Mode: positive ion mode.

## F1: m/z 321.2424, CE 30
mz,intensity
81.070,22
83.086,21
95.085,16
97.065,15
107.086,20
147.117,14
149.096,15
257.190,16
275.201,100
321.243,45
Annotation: Tentatively the lipid FA 18:4;O ethyl ester (C20H32O3, [M+H]+). (p = 0.68). tR 246 s.
Assigned peaks: 81.070 C6H9+ | 83.086 C6H11+ | 95.085 C7H11+ | 97.065 C6H9O+ | 107.086 C8H11+ | 147.117 C11H15+ | 149.096 C10H13O+ | 257.190 C18H25O+ | 275.201 C18H27O2+ | 321.243 precursor

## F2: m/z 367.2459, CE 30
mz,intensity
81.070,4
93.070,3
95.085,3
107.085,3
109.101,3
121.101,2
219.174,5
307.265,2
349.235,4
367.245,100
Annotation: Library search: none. No formula scored well. Losses from the precursor: H2O to 349.235. Fragments with one fitting formula: 121.101 C9H13+, 109.101 C8H13+, 107.085 C8H11+, 95.085 C7H11+, 93.070 C7H9+, 81.070 C6H9+. tR 255 s.

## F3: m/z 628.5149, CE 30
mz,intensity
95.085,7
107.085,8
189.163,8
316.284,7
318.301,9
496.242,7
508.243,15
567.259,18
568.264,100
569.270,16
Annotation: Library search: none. No formula scored well. Fragments with one fitting formula: 107.085 C8H11+, 95.085 C7H11+. tR 251 s.

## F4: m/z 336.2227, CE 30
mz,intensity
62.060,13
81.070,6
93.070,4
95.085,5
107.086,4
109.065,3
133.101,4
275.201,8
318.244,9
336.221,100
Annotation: Ion formula probably C18H32NaO4+. What was isolated is the M+1 isotope of that ion. (p = 0.66). tR 249 s.

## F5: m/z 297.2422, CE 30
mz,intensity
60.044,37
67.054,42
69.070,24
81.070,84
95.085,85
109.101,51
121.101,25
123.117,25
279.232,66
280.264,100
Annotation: Ion formula C18H33O3+; adduct and structure open. (p = 1.00). tR 250 s.
Assigned peaks: 67.054 C5H7+ | 69.070 C5H9+ | 81.070 C6H9+ | 95.085 C7H11+ | 109.101 C8H13+ | 121.101 C9H13+ | 123.117 C9H15+ | 279.232 C18H31O2+

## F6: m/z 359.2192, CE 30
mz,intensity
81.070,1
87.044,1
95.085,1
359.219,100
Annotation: Ion formula probably C20H32NaO4+. (p = 0.65). tR 256 s.
Assigned peaks: 81.070 C6H9+ | 87.044 C4H7O2+ | 95.085 C7H11+ | 359.219 precursor

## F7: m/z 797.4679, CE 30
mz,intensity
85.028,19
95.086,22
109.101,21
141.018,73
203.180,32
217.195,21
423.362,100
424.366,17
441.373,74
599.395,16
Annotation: [M+H]+ of C42H68O14; a weak lead is Soyasaponin III, CC1(C)CC(O)C2(C)CCC3(C)C(=CCC4C5(C)CCC(OC6OC(C(=O)O)C(O)C(O)C6OC6OC(CO)C(O)C(O)C6O)C(C)(CO)C5CCC43C)C2C1 or something close to it. (p = 0.52). tR 255 s.
Chance of each structure for C42H68O14 [M+H]+: Soyasaponin III, CC1(C)CC(O)C2(C)CCC3(C)C(=CCC4C5(C)CCC(OC6OC(C(=O)O)C(O)C(O)C6OC6OC(CO)C(O)C(O)C6O)C(C)(CO)C5CCC43C)C2C1 (0.29) | not listed (0.71)
Assigned peaks: 85.028 C4H5O2+ | 95.086 C7H11+ | 109.101 C8H13+ | 141.018 C6H5O4+ | 203.180 C15H23+ | 217.195 C16H25+ | 423.362 C30H47O+ | 441.373 C30H49O2+ | 599.395 C36H55O7+

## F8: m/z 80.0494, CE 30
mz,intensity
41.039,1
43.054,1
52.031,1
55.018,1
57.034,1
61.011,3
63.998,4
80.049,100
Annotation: Ion formula probably C5H6N+. tR 248 s.

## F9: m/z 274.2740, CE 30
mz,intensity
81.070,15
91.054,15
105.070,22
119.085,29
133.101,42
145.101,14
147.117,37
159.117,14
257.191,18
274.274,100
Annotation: Likely formula C16H32O2 ([M+NH4]+, ion C16H36NO2+). tR 253 s.

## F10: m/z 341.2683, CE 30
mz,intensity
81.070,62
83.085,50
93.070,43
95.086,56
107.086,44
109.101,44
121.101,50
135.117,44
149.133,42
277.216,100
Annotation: Likely formula C20H36O4 ([M+H]+, ion C20H37O4+). (p = 0.83). tR 252 s.
Chance of each structure for C20H36O4 [M+H]+: dimethyl (E)-octadec-9-enedioate, COC(=O)CCCCCCCC=CCCCCCCCC(=O)OC (0.43) | not listed (0.57)
Assigned peaks: 81.070 C6H9+ | 83.085 C6H11+ | 93.070 C7H9+ | 95.086 C7H11+ | 107.086 C8H11+ | 109.101 C8H13+ | 121.101 C9H13+ | 135.117 C10H15+ | 149.133 C11H17+ | 277.216 C18H29O2+

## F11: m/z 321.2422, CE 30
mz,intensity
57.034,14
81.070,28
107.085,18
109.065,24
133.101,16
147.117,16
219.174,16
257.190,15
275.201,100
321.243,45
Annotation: Tentatively the lipid FA 18:4;O ethyl ester (C20H32O3, [M+H]+). (p = 0.67). tR 253 s.
Assigned peaks: 57.034 C3H5O+ | 81.070 C6H9+ | 107.085 C8H11+ | 109.065 C7H9O+ | 133.101 C10H13+ | 147.117 C11H15+ | 219.174 C15H23O+ | 257.190 C18H25O+ | 275.201 C18H27O2+ | 321.243 precursor

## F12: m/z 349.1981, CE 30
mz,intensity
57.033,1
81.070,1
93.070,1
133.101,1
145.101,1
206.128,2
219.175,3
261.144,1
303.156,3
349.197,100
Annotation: Ion formula probably C18H30NaO5+. Another ion of the same compound would help confirm this. (p = 0.84) The spectrum may be mixed. tR 253 s.
Assigned peaks: 57.033 C3H5O+ | 81.070 C6H9+ | 93.070 C7H9+ | 133.101 C10H13+ | 145.101 C11H13+ | 219.175 C15H23O+ | 303.156 C16H24NaO4+ | 349.197 precursor

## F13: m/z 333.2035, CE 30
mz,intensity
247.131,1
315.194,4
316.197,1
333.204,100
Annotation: Ion formula probably C18H30NaO4+. (p = 0.88). tR 247 s.
Assigned peaks: 247.131 C13H20NaO3+ | 315.194 C18H28NaO3+ | 333.204 precursor

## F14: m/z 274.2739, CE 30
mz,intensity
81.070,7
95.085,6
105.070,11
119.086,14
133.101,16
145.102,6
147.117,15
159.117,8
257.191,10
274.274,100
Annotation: Ion formula C16H36NO2+; adduct and structure open. tR 246 s.

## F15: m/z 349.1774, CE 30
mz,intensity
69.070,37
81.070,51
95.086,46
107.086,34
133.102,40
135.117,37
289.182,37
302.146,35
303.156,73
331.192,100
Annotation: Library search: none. No formula scored well. Fragments with one fitting formula: 133.102 C10H13+, 107.086 C8H11+, 95.086 C7H11+, 81.070 C6H9+, 69.070 C5H9+. tR 246 s.

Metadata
Organism or sample type: Medicago sativa (alfalfa silage)
Mass spectrometer: Thermo Orbitrap Exploris 120
Study design: Alfalfa silage was prepared with or without a Lactiplantibacillus plantarum BX62 inoculant and analysed by untargeted metabolomics. The study asks whether inoculation changes silage flavonoid content, which is linked to higher milk fat in goats fed the silage.
Material: alfalfa silage
Treatment: no inoculation (water spray control)
Method: positive mode
Sample metadata: factor: No inoculation; chromatography: Reversed phase; Phenomenex Kinetex HILIC (50 x 2.1 mm, 2.6 μm)
Project: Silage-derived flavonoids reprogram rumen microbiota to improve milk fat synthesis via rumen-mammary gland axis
